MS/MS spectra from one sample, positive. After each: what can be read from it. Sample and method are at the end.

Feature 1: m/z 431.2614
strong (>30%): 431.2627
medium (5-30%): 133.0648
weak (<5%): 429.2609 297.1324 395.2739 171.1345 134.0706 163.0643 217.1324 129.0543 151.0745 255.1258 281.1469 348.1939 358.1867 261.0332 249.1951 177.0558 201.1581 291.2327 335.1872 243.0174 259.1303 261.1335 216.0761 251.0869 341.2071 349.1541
The ion is C20H40NaO8+. Another ion of the same compound would help confirm this. RT = 4.8 min

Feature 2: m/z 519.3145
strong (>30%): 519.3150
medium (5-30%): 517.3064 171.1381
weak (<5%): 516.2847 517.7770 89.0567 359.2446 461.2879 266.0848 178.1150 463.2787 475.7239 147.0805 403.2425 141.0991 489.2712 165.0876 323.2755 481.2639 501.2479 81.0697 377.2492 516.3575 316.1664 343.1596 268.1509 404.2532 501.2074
Ion formula probably C24H48NaO10+. Another ion of the same compound would help confirm this. RT = 4.8 min

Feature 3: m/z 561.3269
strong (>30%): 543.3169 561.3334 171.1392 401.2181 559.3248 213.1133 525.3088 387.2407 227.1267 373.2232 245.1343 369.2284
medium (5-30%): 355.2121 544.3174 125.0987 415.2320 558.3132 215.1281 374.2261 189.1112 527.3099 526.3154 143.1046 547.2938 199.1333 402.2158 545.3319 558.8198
Mass differences fit H2O to 543.3169. No formula scored well. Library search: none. RT = 4.8 min

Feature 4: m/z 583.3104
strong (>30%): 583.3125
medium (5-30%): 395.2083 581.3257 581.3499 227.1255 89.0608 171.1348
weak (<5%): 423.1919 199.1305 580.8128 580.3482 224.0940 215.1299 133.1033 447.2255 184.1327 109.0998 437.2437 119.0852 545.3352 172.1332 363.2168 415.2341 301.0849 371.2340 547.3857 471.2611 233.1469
Low-mass fragments fit 172.1332 C9H18NO2+, 119.0852 C9H11+. No formula scored well. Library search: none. RT = 4.8 min

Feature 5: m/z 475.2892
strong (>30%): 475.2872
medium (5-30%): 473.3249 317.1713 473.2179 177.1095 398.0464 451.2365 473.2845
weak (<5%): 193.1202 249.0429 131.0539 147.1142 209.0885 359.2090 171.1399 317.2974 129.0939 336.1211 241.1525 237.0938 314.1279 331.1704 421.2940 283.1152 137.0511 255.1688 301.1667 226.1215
No formula scored well. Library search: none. RT = 4.8 min

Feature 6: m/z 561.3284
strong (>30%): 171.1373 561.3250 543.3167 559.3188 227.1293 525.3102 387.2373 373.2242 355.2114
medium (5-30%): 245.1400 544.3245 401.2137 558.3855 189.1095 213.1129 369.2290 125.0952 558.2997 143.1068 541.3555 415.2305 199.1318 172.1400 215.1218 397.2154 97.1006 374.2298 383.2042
The ion is C28H49O11+. This scan alone may not settle the call. RT = 4.8 min

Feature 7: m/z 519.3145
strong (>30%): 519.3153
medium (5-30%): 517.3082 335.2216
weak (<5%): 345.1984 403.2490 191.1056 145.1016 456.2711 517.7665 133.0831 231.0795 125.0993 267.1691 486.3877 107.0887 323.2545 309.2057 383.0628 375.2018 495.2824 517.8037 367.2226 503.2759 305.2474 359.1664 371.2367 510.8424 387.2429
Ion formula probably C24H48NaO10+. Another ion of the same compound would help confirm this. RT = 4.8 min

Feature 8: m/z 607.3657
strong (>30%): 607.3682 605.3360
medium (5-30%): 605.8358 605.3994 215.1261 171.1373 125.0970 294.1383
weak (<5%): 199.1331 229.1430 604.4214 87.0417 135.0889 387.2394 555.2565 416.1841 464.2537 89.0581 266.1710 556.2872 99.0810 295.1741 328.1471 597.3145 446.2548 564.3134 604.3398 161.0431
Ion formula probably C28H56NaO12+. Another ion of the same compound would help confirm this. RT = 4.8 min

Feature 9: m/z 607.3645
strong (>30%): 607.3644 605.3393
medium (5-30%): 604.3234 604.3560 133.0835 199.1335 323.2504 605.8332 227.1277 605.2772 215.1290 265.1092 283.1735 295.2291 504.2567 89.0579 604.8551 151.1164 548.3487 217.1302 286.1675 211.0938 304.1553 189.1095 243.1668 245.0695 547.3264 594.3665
Ion formula probably C28H56NaO12+. Another ion of the same compound would help confirm this. RT = 4.9 min

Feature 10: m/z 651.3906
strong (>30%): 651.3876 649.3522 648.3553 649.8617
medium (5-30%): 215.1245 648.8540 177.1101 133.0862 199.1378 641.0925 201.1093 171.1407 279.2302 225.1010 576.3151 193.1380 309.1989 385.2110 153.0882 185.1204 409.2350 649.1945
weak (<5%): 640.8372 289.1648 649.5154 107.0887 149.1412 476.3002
Ion formula probably C36H59O8S+. This scan alone may not settle the call. Some main peaks are unassigned, so the spectrum may be mixed. RT = 4.9 min

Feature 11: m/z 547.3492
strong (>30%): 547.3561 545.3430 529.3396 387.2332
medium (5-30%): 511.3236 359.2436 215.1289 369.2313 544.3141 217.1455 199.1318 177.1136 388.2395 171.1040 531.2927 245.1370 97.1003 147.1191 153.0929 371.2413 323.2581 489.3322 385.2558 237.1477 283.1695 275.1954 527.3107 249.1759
Mass differences fit H2O to 529.3396. Low-mass fragments fit 97.1003 C7H13+. No formula scored well. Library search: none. RT = 4.9 min

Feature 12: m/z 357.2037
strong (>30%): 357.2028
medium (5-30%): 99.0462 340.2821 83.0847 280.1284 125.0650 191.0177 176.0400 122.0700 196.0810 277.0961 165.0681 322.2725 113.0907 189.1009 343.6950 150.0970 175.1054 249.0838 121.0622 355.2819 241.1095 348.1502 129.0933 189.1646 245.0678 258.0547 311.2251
Ion formula probably C20H30NaO4+. This scan alone may not settle the call. RT = 4.9 min

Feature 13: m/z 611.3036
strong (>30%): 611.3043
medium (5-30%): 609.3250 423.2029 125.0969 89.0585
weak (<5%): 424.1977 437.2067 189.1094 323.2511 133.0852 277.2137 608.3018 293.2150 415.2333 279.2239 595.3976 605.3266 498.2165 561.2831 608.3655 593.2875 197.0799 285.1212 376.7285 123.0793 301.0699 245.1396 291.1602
The ion is C29H48NaO12+. This scan alone may not settle the call. RT = 4.9 min

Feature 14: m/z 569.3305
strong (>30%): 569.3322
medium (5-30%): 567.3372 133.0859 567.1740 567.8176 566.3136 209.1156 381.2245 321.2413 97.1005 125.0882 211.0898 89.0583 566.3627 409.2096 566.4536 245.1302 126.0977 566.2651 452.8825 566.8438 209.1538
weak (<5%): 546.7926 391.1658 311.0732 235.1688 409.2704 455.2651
Ion formula probably C30H49O10+. This scan alone may not settle the call. RT = 4.9 min

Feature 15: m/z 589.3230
strong (>30%): 401.2168 [C20H33O8+] 571.3109 [C29H47O11+] 227.1267 [C12H19O4+] 553.3015 [C29H45O10+] 415.2309 [C21H35O8+]
medium (5-30%): 397.2237 402.2199 572.3123 213.1148 228.1351 383.2063 [C20H31O7+] 554.3065 589.3259 [C29H49O12+ precursor] 587.3925 586.3331 384.2121 [C20H32O7+•] 587.3174 171.1017 [C9H15O3+] 189.1120 [C9H17O4+] 535.2897 [C29H43O9+] 365.1903 157.0844 398.2249 573.3250 125.0925 215.1231 245.1405 587.0636
Ion formula probably C29H49O12+. RT = 4.9 min

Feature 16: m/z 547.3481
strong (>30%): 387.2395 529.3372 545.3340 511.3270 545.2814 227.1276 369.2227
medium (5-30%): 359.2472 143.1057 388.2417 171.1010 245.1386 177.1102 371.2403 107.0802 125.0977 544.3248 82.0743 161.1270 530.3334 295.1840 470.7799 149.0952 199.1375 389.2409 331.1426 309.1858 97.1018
The ion is C28H51O10+. This scan alone may not settle the call. RT = 4.9 min

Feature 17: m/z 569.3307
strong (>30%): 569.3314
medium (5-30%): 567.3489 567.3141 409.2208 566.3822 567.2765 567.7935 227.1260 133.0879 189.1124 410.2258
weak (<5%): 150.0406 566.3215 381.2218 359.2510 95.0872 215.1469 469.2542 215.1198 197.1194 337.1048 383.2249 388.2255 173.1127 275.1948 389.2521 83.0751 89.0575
Ion formula probably C30H49O10+. This scan alone may not settle the call. RT = 4.9 min

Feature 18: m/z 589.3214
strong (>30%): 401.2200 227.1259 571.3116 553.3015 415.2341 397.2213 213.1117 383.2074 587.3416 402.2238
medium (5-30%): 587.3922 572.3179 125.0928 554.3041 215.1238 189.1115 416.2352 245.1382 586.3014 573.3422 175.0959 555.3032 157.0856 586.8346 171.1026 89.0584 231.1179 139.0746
The ion is C29H49O12+. This scan alone may not settle the call. RT = 4.9 min

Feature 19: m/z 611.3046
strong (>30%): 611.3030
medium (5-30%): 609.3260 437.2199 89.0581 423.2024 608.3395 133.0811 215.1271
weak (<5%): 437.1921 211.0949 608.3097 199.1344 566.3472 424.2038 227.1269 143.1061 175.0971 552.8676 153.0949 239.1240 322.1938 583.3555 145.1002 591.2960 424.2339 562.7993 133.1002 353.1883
Ion formula probably C29H48NaO12+. This scan alone may not settle the call. RT = 4.9 min
